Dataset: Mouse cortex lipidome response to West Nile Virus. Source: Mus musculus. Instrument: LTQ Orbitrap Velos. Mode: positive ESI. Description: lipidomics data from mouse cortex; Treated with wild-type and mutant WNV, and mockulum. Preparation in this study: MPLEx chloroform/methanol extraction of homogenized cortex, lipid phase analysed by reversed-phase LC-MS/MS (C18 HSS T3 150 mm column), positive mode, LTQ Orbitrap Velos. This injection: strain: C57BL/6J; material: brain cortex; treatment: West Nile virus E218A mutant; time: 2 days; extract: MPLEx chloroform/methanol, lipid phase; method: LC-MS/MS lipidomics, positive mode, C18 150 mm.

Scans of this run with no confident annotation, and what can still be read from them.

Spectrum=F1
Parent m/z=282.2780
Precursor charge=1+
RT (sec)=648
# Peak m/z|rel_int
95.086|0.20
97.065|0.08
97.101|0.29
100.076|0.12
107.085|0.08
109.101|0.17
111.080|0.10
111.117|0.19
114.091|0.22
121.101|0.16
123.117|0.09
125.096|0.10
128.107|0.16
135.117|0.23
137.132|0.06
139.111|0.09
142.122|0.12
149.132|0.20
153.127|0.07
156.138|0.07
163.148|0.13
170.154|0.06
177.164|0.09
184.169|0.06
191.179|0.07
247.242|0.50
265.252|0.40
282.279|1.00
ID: A weak lead: FA 18:1 amide, C18H35NO, [M+H]+.
Peak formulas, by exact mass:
282.279 precursor
265.252 C18H33O+ (NH3 lost)
247.242 C18H31+ (H2O + NH3 lost)
184.169 C11H22NO+ (C7H14 lost)
170.154 C10H20NO+
156.138 C9H18NO+
153.127 C10H17O+
149.132 C11H17+
142.122 C8H16NO+
139.111 C9H15O+
137.132 C10H17+
135.117 C10H15+
128.107 C7H14NO+
125.096 C8H13O+
123.117 C9H15+
121.101 C9H13+
114.091 C6H12NO+
111.117 C8H15+
111.080 C7H11O+
109.101 C8H13+
107.085 C8H11+
100.076 C5H10NO+
97.101 C7H13+
97.065 C6H9O+
95.086 C7H11+

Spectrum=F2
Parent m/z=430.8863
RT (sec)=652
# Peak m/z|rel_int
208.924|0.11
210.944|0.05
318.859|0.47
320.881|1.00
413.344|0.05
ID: Reads as inorganic or metal-containing ion. This scan alone may not settle the call.

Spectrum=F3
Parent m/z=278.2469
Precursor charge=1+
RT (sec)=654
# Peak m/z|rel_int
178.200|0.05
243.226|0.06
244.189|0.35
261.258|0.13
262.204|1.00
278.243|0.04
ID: The ion is C18H32NO+. This scan alone may not settle the call. Much of the strong signal is not assigned to this ion.

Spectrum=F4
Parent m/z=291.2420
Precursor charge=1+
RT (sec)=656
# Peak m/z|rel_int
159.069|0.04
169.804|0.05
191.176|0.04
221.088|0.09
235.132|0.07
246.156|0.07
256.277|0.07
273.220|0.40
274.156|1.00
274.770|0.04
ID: The ion is C18H31N2O+. This scan alone may not settle the call.

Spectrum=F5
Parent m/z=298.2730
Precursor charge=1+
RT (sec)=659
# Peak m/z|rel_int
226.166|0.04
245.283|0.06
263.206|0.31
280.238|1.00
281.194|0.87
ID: Best ion formula, uncertain: C18H36NO2+. Much of the strong signal is not assigned to this ion.

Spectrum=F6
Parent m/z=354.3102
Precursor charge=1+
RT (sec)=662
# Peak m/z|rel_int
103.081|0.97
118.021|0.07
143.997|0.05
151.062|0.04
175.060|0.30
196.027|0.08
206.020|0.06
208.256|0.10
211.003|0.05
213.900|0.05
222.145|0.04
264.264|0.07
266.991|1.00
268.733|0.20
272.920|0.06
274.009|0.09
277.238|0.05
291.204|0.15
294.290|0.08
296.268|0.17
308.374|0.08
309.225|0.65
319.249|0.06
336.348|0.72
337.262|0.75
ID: Best ion formula, uncertain: C20H40N3O2+. This scan alone may not settle the call. Much of the strong signal is not assigned to this ion.

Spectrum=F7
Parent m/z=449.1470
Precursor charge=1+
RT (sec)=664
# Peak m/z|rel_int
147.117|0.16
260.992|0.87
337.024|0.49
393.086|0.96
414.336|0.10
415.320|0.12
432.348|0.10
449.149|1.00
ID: Candidate ion formulas, none certain: C20H25N4O6S+ (score 0.29, explains 63%). Precursor loses C4H8 to 393.086. By mass alone: 147.117 C11H15+.

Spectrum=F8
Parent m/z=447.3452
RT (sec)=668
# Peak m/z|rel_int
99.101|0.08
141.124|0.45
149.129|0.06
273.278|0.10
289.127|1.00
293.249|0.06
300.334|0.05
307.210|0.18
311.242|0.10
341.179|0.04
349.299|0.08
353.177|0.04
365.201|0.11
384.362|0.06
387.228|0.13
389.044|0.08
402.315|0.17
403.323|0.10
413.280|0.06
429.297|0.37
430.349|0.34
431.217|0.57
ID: Best ion formula, uncertain: C28H47O4+. Much of the strong signal is not assigned to this ion.

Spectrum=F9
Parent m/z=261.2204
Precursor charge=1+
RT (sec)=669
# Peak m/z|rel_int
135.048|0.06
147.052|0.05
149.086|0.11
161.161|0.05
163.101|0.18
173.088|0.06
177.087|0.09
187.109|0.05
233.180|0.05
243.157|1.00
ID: Best ion formula, uncertain: C18H29O+. This scan alone may not settle the call. Much of the strong signal is not assigned to this ion.

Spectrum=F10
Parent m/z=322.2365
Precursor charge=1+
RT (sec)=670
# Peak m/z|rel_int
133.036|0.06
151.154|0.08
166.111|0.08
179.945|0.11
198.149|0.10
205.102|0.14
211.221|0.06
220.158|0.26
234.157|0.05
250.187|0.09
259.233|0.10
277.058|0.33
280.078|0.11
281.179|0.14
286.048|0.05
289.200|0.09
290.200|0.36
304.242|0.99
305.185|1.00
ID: Best ion formula, uncertain: C19H32NO3+. Much of the strong signal is not assigned to this ion.

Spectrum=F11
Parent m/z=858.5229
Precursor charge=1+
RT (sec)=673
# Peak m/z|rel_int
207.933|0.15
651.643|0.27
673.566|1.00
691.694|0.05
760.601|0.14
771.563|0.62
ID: Best ion formula, uncertain: C46H78NNaO10P+. This scan alone may not settle the call.

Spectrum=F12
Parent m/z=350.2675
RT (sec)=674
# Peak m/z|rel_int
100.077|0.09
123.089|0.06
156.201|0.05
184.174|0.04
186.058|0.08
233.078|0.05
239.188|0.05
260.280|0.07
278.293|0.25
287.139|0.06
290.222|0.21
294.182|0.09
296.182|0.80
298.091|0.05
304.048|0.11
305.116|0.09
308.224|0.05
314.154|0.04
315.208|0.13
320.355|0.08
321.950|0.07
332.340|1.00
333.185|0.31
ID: Best ion formula, uncertain: C21H36NO3+. Much of the strong signal is not assigned to this ion.

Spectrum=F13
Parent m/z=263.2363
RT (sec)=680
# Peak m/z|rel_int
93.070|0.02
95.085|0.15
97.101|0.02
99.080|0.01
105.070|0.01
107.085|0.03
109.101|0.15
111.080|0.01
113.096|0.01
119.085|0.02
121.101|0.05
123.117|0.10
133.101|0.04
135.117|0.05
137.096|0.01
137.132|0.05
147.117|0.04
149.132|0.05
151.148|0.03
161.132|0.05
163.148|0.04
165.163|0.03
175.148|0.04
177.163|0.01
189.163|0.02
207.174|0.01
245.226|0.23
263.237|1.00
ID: The ion is C18H31O+. Likely class: Fatty Acyls.
Peak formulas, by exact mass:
263.237 precursor
245.226 C18H29+ (H2O lost)
207.174 C14H23O+ (C4H8 lost)
189.163 C14H21+ (C4H10O lost)
177.163 C13H21+ (C5H10O lost)
175.148 C13H19+ (C5H12O lost)
165.163 C12H21+ (C6H10O lost)
163.148 C12H19+
161.132 C12H17+
151.148 C11H19+
149.132 C11H17+
147.117 C11H15+
137.132 C10H17+
137.096 C9H13O+
135.117 C10H15+
133.101 C10H13+
123.117 C9H15+
121.101 C9H13+
119.085 C9H11+
113.096 C7H13O+
111.080 C7H11O+
109.101 C8H13+
107.085 C8H11+
105.070 C8H9+
99.080 C6H11O+
97.101 C7H13+
95.085 C7H11+
93.070 C7H9+

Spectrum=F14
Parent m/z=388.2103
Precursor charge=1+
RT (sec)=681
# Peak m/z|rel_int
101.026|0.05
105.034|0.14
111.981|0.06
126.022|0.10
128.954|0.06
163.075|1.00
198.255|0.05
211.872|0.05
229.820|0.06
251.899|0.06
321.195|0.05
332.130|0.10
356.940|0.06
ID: Best ion formula, uncertain: C22H30NO5+. This scan alone may not settle the call.
Peak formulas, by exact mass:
163.075 C10H11O2+
105.034 C7H5O+

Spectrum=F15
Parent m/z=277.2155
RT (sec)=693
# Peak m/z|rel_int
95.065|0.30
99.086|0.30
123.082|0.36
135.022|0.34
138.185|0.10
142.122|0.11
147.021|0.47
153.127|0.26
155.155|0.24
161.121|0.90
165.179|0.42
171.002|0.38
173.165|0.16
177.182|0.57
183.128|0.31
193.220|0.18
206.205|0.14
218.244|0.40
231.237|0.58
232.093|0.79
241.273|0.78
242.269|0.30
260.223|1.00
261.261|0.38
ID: Best ion formula, uncertain: C18H29O2+. This scan alone may not settle the call. Much of the strong signal is not assigned to this ion.

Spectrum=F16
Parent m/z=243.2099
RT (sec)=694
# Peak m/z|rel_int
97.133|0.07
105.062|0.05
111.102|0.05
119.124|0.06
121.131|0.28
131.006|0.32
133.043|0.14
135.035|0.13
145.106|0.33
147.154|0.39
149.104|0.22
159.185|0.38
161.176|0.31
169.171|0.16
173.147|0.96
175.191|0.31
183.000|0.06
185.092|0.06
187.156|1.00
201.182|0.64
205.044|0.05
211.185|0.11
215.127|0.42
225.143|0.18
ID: Precursor loses CH4O to 211.185.

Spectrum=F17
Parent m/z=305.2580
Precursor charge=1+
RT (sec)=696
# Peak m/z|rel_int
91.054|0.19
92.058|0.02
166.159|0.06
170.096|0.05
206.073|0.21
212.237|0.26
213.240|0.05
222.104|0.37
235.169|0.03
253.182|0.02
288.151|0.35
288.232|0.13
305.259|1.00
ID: The ion is C19H33N2O+. This scan alone may not settle the call.

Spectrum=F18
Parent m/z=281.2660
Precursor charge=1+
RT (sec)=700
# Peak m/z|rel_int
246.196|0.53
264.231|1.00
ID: Best ion formula, uncertain: C18H34NO+. What was isolated is the M+1 isotope of that ion.

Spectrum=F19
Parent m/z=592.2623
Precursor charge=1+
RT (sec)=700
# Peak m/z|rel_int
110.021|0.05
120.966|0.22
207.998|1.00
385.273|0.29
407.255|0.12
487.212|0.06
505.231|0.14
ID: Probably LPS 22:6, C28H44NO9P, as [M+Na]+.
Peak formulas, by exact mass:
505.231 C25H39NaO7P+ (C3H5NO2 lost)
385.273 C25H37O3+
207.998 C3H8NNaO6P+
110.021 C3H5NNaO2+
